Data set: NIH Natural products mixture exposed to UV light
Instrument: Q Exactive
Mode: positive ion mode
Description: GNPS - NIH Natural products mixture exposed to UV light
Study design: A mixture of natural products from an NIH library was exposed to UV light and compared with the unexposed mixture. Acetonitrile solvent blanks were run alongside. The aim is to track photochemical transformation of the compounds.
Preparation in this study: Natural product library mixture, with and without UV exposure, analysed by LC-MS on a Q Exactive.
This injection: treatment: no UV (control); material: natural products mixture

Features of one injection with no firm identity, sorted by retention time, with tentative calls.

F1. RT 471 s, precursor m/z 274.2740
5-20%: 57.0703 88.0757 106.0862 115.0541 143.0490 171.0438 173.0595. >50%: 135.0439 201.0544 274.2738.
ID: Composition C16H36NO2+; not identified further.

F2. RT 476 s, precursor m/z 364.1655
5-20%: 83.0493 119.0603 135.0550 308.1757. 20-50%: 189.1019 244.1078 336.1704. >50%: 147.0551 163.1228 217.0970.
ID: Precursor loses CO to 336.1704. Small ions: 163.1228 C10H15N2+, 119.0603 C7H7N2+, 83.0493 C5H7O+. Tentative formulas, best first: C21H22N3O3+ (83% of fragment height). The first would be C21H21N3O3 as [M+H]+. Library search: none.

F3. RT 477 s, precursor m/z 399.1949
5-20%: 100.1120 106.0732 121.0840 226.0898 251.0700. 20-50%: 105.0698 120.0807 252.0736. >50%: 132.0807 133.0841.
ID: Small ions: 132.0807 C9H10N+, 120.0807 C8H10N+, 105.0698 C8H9+, 100.1120 C6H14N+. Possible markers: 120.0807 (phenylalanine immonium). No confident formula. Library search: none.
